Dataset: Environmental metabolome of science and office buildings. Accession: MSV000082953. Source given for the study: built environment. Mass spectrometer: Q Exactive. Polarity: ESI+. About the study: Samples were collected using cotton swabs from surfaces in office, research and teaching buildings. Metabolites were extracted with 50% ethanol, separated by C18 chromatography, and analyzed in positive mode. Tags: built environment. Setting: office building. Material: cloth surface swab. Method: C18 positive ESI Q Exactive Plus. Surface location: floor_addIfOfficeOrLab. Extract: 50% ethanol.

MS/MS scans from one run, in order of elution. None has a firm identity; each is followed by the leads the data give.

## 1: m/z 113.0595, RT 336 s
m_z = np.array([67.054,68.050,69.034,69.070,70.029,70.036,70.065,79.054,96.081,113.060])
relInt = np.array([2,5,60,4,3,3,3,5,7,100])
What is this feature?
[M+H-H2O]+ of C6H10O3; best candidate, uncertain: (Hydroxyethyl)methacrylate, C=C(C)C(=O)OCCO. Estimated probability 0.67.
Annotated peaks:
  69.034: C4H5O+
  69.070: C5H9+
  113.060: C6H9O2+ precursor
Ranked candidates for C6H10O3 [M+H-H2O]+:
  (Hydroxyethyl)methacrylate, C=C(C)C(=O)OCCO, p=0.67
  other, p=0.33

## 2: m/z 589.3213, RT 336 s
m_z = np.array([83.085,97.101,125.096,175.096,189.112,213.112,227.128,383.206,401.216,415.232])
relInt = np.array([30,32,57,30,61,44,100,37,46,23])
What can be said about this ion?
Best ion formula, uncertain: C29H49O12+.
Annotated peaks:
  83.085: C6H11+
  97.101: C7H13+
  125.096: C8H13O+
  175.096: C8H15O4+
  189.112: C9H17O4+
  213.112: C11H17O4+
  227.128: C12H19O4+
  383.206: C20H31O7+
  401.216: C20H33O8+
  415.232: C21H35O8+

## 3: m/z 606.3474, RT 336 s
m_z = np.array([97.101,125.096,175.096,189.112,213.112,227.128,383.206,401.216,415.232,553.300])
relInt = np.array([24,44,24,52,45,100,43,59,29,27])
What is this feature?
Best ion formula, uncertain: C29H52NO12+.
Annotated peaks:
  97.101: C7H13+
  125.096: C8H13O+
  175.096: C8H15O4+
  189.112: C9H17O4+
  213.112: C11H17O4+
  227.128: C12H19O4+
  383.206: C20H31O7+
  401.216: C20H33O8+
  415.232: C21H35O8+
  553.300: C29H45O10+

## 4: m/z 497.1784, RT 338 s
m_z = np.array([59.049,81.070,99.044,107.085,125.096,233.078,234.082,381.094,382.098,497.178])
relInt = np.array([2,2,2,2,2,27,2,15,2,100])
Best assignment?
Best ion formula, uncertain: C25H30NaO9+. This scan alone may not settle the call. Estimated probability 0.79.
Annotated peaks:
  59.049: C3H7O+
  81.070: C6H9+
  99.044: C5H7O2+
  107.085: C8H11+
  125.096: C8H13O+
  233.078: C11H14NaO4+
  381.094: C19H18NaO7+
  497.178: C25H30NaO9+ precursor

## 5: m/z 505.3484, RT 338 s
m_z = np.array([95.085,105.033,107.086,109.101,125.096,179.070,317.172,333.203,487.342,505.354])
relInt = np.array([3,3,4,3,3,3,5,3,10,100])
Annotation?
Low-mass fragments fit 125.096 C8H13O+, 109.101 C8H13+, 107.086 C8H11+, 95.085 C7H11+.

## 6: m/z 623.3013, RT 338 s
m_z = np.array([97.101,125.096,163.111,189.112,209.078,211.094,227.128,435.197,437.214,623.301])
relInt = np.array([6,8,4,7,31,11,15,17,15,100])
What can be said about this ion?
Best ion formula, uncertain: C30H48NaO12+. Estimated probability 0.58.
Annotated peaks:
  97.101: C7H13+
  125.096: C8H13O+
  163.111: C11H15O+
  189.112: C9H17O4+
  209.078: C9H14NaO4+
  211.094: C9H16NaO4+
  227.128: C12H19O4+
  437.214: C21H34NaO8+
  623.301: C30H48NaO12+ precursor

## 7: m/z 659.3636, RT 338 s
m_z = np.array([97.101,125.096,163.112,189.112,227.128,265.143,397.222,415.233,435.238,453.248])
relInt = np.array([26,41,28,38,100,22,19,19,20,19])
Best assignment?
Tentative formulas, best first: C33H55O13+ (score 0.85, explains 100%). If right, neutral C33H54O13, [M+H]+. If C33H55O13+: main product ions: 453.248 C24H37O8+, 435.238 C24H35O7+, 415.233 C21H35O8+, 397.222 C21H33O7+, 265.143 C15H21O4+, 227.128 C12H19O4+, 189.112 C9H17O4+, 163.112 C11H15O+, 125.096 C8H13O+, 97.101 C7H13+.

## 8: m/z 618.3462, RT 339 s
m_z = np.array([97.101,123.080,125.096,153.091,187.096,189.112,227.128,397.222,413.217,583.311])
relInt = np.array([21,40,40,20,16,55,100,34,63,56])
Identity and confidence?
Best ion formula, uncertain: C30H52NO12+. This ion alone may not settle the call. Estimated probability 0.56.
Annotated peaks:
  97.101: C7H13+
  123.080: C8H11O+
  125.096: C8H13O+
  153.091: C9H13O2+
  187.096: C9H15O4+
  189.112: C9H17O4+
  227.128: C12H19O4+
  397.222: C21H33O7+
  413.217: C21H33O8+
  583.311: C30H47O11+
